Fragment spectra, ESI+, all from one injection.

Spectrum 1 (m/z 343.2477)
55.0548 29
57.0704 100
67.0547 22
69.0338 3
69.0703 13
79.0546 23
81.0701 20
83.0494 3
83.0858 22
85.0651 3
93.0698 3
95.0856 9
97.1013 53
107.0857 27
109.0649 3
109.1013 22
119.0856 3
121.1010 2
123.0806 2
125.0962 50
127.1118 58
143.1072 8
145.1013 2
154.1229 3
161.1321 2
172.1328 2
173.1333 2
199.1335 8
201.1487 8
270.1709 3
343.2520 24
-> Best ion formula, uncertain: C19H35O5+. Retention time: 5.7 min.
Assigned peaks: 343.2520 = precursor; 201.1487 = C11H21O3+ (C8H14O2 lost); 199.1335 = C11H19O3+ (C8H16O2 lost); 143.1072 = C8H15O2+; 127.1118 = C8H15O+; 125.0962 = C8H13O+; 109.1013 = C8H13+; 107.0857 = C8H11+; 97.1013 = C7H13+; 95.0856 = C7H11+; 83.0858 = C6H11+; 81.0701 = C6H9+; 79.0546 = C6H7+; 69.0703 = C5H9+; 67.0547 = C5H7+; 57.0704 = C4H9+; 55.0548 = C4H7+

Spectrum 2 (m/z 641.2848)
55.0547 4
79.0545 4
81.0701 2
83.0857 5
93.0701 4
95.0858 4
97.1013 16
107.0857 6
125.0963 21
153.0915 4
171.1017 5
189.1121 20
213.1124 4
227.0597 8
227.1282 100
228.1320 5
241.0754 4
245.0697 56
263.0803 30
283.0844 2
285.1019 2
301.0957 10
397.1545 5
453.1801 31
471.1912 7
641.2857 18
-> Low-mass fragments fit 125.0963 C8H13O+, 107.0857 C8H11+, 97.1013 C7H13+. Ranked ion formulas (unconfirmed): C37H41N2O8+ 0.12. Retention time: 5.6 min.

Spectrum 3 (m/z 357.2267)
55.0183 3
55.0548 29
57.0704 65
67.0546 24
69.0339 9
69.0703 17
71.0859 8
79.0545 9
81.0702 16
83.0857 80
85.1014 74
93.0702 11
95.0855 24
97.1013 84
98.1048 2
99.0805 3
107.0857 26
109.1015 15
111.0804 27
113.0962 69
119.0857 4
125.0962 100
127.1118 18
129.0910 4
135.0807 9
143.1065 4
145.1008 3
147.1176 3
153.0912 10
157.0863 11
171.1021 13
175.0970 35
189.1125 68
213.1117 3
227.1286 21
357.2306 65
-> Ranked ion formulas (unconfirmed): C19H33O6+ 0.87. If right, neutral C19H32O6, [M+H]+. If C19H33O6+: peaks explained: 227.1286 C12H19O4+, 189.1125 C9H17O4+, 175.0970 C8H15O4+, 171.1021 C9H15O3+, 157.0863 C8H13O3+, 153.0912 C9H13O2+, 135.0807 C9H11O+, 129.0910 C7H13O2+, 127.1118 C8H15O+, 125.0962 C8H13O+, 113.0962 C7H13O+, 111.0804 C7H11O+, 109.1015 C8H13+, 107.0857 C8H11+, 97.1013 C7H13+, 95.0855 C7H11+, 93.0702 C7H9+, 85.1014 C6H13+, 83.0857 C6H11+, 81.0702 C6H9+, 79.0545 C6H7+, 71.0859 C5H11+, 69.0703 C5H9+, 69.0339 C4H5O+, 67.0546 C5H7+, 57.0704 C4H9+, 55.0548 C4H7+. Retention time: 5.6 min.

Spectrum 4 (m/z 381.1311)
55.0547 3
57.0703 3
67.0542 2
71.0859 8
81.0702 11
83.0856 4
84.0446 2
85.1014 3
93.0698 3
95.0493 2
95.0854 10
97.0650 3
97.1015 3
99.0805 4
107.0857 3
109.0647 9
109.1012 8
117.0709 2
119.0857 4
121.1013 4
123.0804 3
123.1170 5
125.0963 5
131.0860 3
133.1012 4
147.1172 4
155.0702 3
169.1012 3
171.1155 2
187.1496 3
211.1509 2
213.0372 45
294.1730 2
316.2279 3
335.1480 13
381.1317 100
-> Likely formula C20H22O6 ([M+Na]+, ion C20H22NaO6+). Retention time: 5.6 min.
Candidates for C20H22O6 [M+Na]+, with the chance of each: pinoresinol, COc1cc(C2OCC3C(c4ccc(O)c(OC)c4)OCC23)ccc1O: 0.14; Columbin, CC12CC(c3ccoc3)OC(=O)C1CCC1(C)C2C2C=CC1(O)C(=O)O2: 0.04; other: 0.82
Assigned peaks: 381.1317 = precursor; 213.0372 = C7H10NaO6+ (C13H12 lost); 169.1012 = C13H13+; 155.0702 = C8H11O3+; 147.1172 = C11H15+; 133.1012 = C10H13+; 131.0860 = C10H11+; 125.0963 = C8H13O+; 123.1170 = C9H15+; 123.0804 = C8H11O+; 121.1013 = C9H13+; 119.0857 = C9H11+; 117.0709 = C9H9+; 109.1012 = C8H13+; 109.0647 = C7H9O+; 107.0857 = C8H11+; 99.0805 = C6H11O+; 97.1015 = C7H13+; 97.0650 = C6H9O+; 95.0854 = C7H11+; 95.0493 = C6H7O+; 93.0698 = C7H9+; 85.1014 = C6H13+; 83.0856 = C6H11+; 81.0702 = C6H9+; 71.0859 = C5H11+; 67.0542 = C5H7+; 57.0703 = C4H9+; 55.0547 = C4H7+

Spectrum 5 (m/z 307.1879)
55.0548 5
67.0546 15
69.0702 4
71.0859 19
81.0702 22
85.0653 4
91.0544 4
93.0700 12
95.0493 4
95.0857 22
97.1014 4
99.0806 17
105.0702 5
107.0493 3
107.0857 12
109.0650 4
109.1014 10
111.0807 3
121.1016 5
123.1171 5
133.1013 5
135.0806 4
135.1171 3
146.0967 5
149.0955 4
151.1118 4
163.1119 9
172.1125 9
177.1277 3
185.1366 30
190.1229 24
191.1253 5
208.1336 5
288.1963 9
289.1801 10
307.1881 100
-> Best ion formula, uncertain: C16H28NaO4+. This spectrum alone may not be enough to confirm it. Retention time: 5.6 min.
Assigned peaks: 307.1881 = precursor; 177.1277 = C12H17O+ (C4H11NaO3 lost); 163.1119 = C11H15O+ (C5H13NaO3 lost); 151.1118 = C10H15O+ (C6H13NaO3 lost); 149.0955 = C10H13O+ (C6H15NaO3 lost); 135.1171 = C10H15+ (C6H13NaO4 lost); 135.0806 = C9H11O+ (C7H17NaO3 lost); 133.1013 = C10H13+ (C6H15NaO4 lost); 123.1171 = C9H15+ (C7H13NaO4 lost); 121.1016 = C9H13+ (C7H15NaO4 lost); 111.0807 = C7H11O+ (C9H17NaO3 lost); 109.1014 = C8H13+ (C8H15NaO4 lost); 109.0650 = C7H9O+ (C9H19NaO3 lost); 107.0857 = C8H11+; 107.0493 = C7H7O+; 105.0702 = C8H9+; 99.0806 = C6H11O+; 97.1014 = C7H13+; 95.0857 = C7H11+; 95.0493 = C6H7O+; 93.0700 = C7H9+; 91.0544 = C7H7+; 85.0653 = C5H9O+; 81.0702 = C6H9+; 71.0859 = C5H11+; 69.0702 = C5H9+; 67.0546 = C5H7+; 55.0548 = C4H7+

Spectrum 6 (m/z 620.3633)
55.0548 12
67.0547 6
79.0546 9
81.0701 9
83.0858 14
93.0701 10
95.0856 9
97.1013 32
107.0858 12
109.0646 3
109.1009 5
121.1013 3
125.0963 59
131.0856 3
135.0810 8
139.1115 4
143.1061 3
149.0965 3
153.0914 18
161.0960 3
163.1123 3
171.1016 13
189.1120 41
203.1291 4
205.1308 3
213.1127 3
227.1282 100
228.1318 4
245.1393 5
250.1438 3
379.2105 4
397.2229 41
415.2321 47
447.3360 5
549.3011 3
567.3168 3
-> Best ion formula, uncertain: C30H54NO12+. Retention time: 5.6 min.
Assigned peaks: 415.2321 = C21H35O8+; 397.2229 = C21H33O7+; 245.1393 = C12H21O5+; 227.1282 = C12H19O4+; 189.1120 = C9H17O4+; 171.1016 = C9H15O3+; 153.0914 = C9H13O2+; 135.0810 = C9H11O+; 125.0963 = C8H13O+; 109.1009 = C8H13+; 107.0858 = C8H11+; 97.1013 = C7H13+; 95.0856 = C7H11+; 93.0701 = C7H9+; 83.0858 = C6H11+; 81.0701 = C6H9+; 79.0546 = C6H7+; 67.0547 = C5H7+; 55.0548 = C4H7+

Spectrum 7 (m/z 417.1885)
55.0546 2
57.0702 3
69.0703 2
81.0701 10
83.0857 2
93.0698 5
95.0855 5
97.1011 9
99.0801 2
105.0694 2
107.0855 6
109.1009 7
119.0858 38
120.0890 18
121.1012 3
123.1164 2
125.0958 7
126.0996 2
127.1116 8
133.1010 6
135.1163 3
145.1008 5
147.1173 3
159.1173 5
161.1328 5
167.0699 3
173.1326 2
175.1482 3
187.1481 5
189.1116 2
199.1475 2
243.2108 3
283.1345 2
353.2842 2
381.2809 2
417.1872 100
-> Best ion formula, uncertain: C21H30NaO7+. Retention time: 5.7 min.
Assigned peaks: 417.1872 = precursor; 283.1345 = C18H19O3+ (C3H11NaO4 lost); 243.2108 = C18H27+ (C3H3NaO7 lost); 199.1475 = C15H19+; 189.1116 = C9H17O4+; 187.1481 = C14H19+; 175.1482 = C13H19+; 173.1326 = C13H17+; 167.0699 = C9H11O3+; 161.1328 = C12H17+; 159.1173 = C12H15+; 147.1173 = C11H15+; 145.1008 = C11H13+; 135.1163 = C10H15+; 133.1010 = C10H13+; 127.1116 = C8H15O+; 125.0958 = C8H13O+; 123.1164 = C9H15+; 121.1012 = C9H13+; 119.0858 = C9H11+; 109.1009 = C8H13+; 107.0855 = C8H11+; 105.0694 = C8H9+; 99.0801 = C6H11O+; 97.1011 = C7H13+; 95.0855 = C7H11+; 93.0698 = C7H9+; 83.0857 = C6H11+; 81.0701 = C6H9+; 69.0703 = C5H9+; 57.0702 = C4H9+; 55.0546 = C4H7+

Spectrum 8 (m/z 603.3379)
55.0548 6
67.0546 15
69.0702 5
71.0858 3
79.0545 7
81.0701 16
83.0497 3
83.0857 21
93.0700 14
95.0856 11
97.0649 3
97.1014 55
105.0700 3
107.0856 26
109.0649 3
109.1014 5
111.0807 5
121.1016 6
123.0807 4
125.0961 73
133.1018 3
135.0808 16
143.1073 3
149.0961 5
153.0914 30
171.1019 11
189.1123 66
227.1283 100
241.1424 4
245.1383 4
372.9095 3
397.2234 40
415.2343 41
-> Best ion formula, uncertain: C30H51O12+. Retention time: 5.6 min.
Assigned peaks: 415.2343 = C21H35O8+ (C9H16O4 lost); 397.2234 = C21H33O7+; 245.1383 = C12H21O5+; 227.1283 = C12H19O4+; 189.1123 = C9H17O4+; 171.1019 = C9H15O3+; 153.0914 = C9H13O2+; 149.0961 = C10H13O+; 135.0808 = C9H11O+; 125.0961 = C8H13O+; 123.0807 = C8H11O+; 121.1016 = C9H13+; 111.0807 = C7H11O+; 109.1014 = C8H13+; 107.0856 = C8H11+; 97.1014 = C7H13+; 95.0856 = C7H11+; 93.0700 = C7H9+; 83.0857 = C6H11+; 81.0701 = C6H9+; 79.0545 = C6H7+; 69.0702 = C5H9+; 67.0546 = C5H7+; 55.0548 = C4H7+

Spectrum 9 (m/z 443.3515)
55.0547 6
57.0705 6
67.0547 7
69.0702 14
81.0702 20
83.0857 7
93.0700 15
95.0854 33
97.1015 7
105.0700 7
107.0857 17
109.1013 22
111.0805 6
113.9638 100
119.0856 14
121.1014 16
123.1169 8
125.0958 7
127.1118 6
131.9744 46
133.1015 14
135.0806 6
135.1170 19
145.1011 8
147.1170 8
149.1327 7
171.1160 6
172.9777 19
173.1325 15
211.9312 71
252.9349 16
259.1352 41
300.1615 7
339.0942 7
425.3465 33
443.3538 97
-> The ion is C29H47O3+. This scan alone may not settle the call. Retention time: 5.7 min.

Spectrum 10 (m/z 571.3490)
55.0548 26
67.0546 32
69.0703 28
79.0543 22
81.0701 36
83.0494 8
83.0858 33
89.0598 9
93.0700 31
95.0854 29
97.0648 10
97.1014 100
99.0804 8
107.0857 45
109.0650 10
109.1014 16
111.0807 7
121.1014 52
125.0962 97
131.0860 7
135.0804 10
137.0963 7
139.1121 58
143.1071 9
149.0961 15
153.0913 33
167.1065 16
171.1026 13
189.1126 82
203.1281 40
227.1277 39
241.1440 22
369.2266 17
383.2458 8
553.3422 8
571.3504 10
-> Ranked ion formulas (unconfirmed): C30H51O10+ 0.68; C31H47N4O6+ 0.12. If C30H51O10+: fragment formulas: 369.2266 C20H33O6+, 241.1440 C13H21O4+, 227.1277 C12H19O4+, 203.1281 C10H19O4+, 189.1126 C9H17O4+, 171.1026 C9H15O3+, 167.1065 C10H15O2+, 153.0913 C9H13O2+, 149.0961 C10H13O+, 143.1071 C8H15O2+, 139.1121 C9H15O+, 137.0963 C9H13O+, 135.0804 C9H11O+, 131.0860 C10H11+, 125.0962 C8H13O+, 121.1014 C9H13+, 111.0807 C7H11O+, 109.1014 C8H13+, 109.0650 C7H9O+, 107.0857 C8H11+, 99.0804 C6H11O+, 97.1014 C7H13+, 97.0648 C6H9O+, 95.0854 C7H11+, 93.0700 C7H9+, 89.0598 C4H9O2+, 83.0858 C6H11+, 83.0494 C5H7O+, 81.0701 C6H9+, 79.0543 C6H7+, 69.0703 C5H9+, 67.0546 C5H7+, 55.0548 C4H7+. Retention time: 5.7 min.

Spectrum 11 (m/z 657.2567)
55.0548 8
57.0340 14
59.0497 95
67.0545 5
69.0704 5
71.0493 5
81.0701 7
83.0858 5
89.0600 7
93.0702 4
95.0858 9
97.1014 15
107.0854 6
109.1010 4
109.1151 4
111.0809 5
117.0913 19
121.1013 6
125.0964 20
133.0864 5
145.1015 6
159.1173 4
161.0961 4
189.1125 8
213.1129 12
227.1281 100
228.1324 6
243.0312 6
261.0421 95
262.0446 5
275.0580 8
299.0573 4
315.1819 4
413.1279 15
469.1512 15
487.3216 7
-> Low-mass fragments fit 145.1015 C11H13+, 133.0864 C6H13O3+, 125.0964 C8H13O+, 121.1013 C9H13+, 117.0913 C6H13O2+, 107.0854 C8H11+, 97.1014 C7H13+, 95.0858 C7H11+, 89.0600 C4H9O2+, 81.0701 C6H9+, 71.0493 C4H7O+, 69.0704 C5H9+, 67.0545 C5H7+, 59.0497 C3H7O+, 57.0340 C3H5O+, 55.0548 C4H7+. Retention time: 5.6 min.

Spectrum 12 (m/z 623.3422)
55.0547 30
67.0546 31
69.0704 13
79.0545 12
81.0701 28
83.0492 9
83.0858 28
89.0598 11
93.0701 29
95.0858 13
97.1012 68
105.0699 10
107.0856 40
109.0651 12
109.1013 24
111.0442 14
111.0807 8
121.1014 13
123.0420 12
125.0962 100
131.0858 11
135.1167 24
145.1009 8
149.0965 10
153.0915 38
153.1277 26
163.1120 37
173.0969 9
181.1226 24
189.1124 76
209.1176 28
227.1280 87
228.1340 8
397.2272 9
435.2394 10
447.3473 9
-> Ranked ion formulas (unconfirmed): C33H51O11+ 0.73. If right, neutral C33H50O11, [M+H]+. If C33H51O11+: fragments: 447.3473 C28H47O4+, 435.2394 C24H35O7+, 227.1280 C12H19O4+, 209.1176 C12H17O3+, 189.1124 C9H17O4+, 181.1226 C11H17O2+, 173.0969 C12H13O+, 163.1120 C11H15O+, 153.1277 C10H17O+, 153.0915 C9H13O2+, 149.0965 C10H13O+, 145.1009 C11H13+, 135.1167 C10H15+, 131.0858 C10H11+, 125.0962 C8H13O+, 121.1014 C9H13+, 111.0807 C7H11O+, 111.0442 C6H7O2+, 109.1013 C8H13+, 109.0651 C7H9O+, 107.0856 C8H11+, 105.0699 C8H9+, 97.1012 C7H13+, 95.0858 C7H11+, 93.0701 C7H9+, 89.0598 C4H9O2+, 83.0858 C6H11+, 83.0492 C5H7O+, 81.0701 C6H9+, 79.0545 C6H7+, 69.0704 C5H9+, 67.0546 C5H7+, 55.0547 C4H7+. Retention time: 5.6 min.

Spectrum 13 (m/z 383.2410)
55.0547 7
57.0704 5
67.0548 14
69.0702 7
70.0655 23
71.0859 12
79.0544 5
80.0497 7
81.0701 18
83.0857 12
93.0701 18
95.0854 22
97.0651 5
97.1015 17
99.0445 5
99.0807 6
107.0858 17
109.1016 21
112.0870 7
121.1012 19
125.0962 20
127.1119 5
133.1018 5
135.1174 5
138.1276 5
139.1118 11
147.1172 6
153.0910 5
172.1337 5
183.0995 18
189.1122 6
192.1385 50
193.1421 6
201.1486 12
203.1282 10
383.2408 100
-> Low-mass fragments fit 172.1337 C9H18NO2+, 147.1172 C11H15+, 139.1118 C9H15O+, 138.1276 C9H16N+, 135.1174 C10H15+, 133.1018 C10H13+, 127.1119 C8H15O+, 125.0962 C8H13O+, 121.1012 C9H13+, 112.0870 C5H10N3+, 109.1016 C8H13+, 107.0858 C8H11+, 99.0807 C6H11O+, 99.0445 C5H7O2+, 97.1015 C7H13+, 97.0651 C6H9O+, 95.0854 C7H11+, 93.0701 C7H9+, 83.0857 C6H11+, 81.0701 C6H9+, 80.0497 C5H6N+, 79.0544 C6H7+, 71.0859 C5H11+, 70.0655 C4H8N+, 69.0702 C5H9+, 67.0548 C5H7+, 57.0704 C4H9+, 55.0547 C4H7+. Retention time: 5.7 min.

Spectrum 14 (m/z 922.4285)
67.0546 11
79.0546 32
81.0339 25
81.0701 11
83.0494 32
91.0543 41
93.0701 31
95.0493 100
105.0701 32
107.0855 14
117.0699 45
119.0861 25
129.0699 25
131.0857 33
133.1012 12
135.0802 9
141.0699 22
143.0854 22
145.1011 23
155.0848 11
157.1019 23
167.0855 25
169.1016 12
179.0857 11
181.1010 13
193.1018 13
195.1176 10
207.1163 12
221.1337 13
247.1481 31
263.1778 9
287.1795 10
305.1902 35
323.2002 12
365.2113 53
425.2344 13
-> Low-mass fragments fit 169.1016 C13H13+, 157.1019 C12H13+, 145.1011 C11H13+, 143.0854 C11H11+, 141.0699 C11H9+, 133.1012 C10H13+, 131.0857 C10H11+, 129.0699 C10H9+, 119.0861 C9H11+, 117.0699 C9H9+, 107.0855 C8H11+, 105.0701 C8H9+, 95.0493 C6H7O+, 93.0701 C7H9+, 91.0543 C7H7+, 83.0494 C5H7O+, 81.0701 C6H9+, 81.0339 C5H5O+, 79.0546 C6H7+, 67.0546 C5H7+. Retention time: 5.6 min.

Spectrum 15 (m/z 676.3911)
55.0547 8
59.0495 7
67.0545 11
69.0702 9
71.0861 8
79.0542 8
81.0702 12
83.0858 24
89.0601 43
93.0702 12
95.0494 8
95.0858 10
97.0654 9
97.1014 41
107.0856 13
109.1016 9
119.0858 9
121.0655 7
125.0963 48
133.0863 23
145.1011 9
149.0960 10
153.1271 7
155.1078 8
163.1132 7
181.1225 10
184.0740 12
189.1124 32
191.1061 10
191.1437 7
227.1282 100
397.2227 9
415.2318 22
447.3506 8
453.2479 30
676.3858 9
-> Likely formula C33H54O13 ([M+NH4]+, ion C33H58NO13+). Retention time: 5.6 min.
Assigned peaks: 676.3858 = precursor; 453.2479 = C24H37O8+; 415.2318 = C21H35O8+; 397.2227 = C21H33O7+; 227.1282 = C12H19O4+; 191.1437 = C13H19O+; 191.1061 = C12H15O2+; 189.1124 = C9H17O4+; 184.0740 = C9H12O4+•; 181.1225 = C11H17O2+; 155.1078 = C9H15O2+; 153.1271 = C10H17O+; 149.0960 = C10H13O+; 145.1011 = C11H13+; 133.0863 = C6H13O3+; 125.0963 = C8H13O+; 121.0655 = C8H9O+; 119.0858 = C9H11+; 109.1016 = C8H13+; 107.0856 = C8H11+; 97.1014 = C7H13+; 97.0654 = C6H9O+; 95.0858 = C7H11+; 95.0494 = C6H7O+; 93.0702 = C7H9+; 89.0601 = C4H9O2+; 83.0858 = C6H11+; 81.0702 = C6H9+; 79.0542 = C6H7+; 71.0861 = C5H11+; 69.0702 = C5H9+; 67.0545 = C5H7+; 59.0495 = C3H7O+; 55.0547 = C4H7+

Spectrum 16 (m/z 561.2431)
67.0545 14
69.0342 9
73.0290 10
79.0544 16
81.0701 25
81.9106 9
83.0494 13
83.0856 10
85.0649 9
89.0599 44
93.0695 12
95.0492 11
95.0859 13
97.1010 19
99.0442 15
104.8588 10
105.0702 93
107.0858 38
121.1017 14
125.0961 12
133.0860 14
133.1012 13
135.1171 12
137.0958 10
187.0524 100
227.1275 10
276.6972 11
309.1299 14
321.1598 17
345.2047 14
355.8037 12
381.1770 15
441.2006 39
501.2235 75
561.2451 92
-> Neutral losses: C2H4O2 to 501.2235. Low-mass fragments fit 135.1171 C10H15+, 133.1012 C10H13+, 133.0860 C6H13O3+, 125.0961 C8H13O+, 121.1017 C9H13+, 107.0858 C8H11+, 105.0702 C8H9+, 99.0442 C5H7O2+, 97.1010 C7H13+, 95.0859 C7H11+, 95.0492 C6H7O+, 93.0695 C7H9+, 89.0599 C4H9O2+, 85.0649 C5H9O+, 83.0856 C6H11+, 83.0494 C5H7O+, 81.0701 C6H9+, 79.0544 C6H7+, 73.0290 C3H5O2+, 69.0342 C4H5O+, 67.0545 C5H7+. Retention time: 5.7 min.

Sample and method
Species: Homo sapiens
MS platform: Q Exactive
Sample metadata: method: C18 RP-UHPLC Q Exactive positive; swab type: S3; extract: 50% ethanol; material: feces
Study: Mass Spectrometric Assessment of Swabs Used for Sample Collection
Tags: Swab, metabolomics, GNPS, feces
Repository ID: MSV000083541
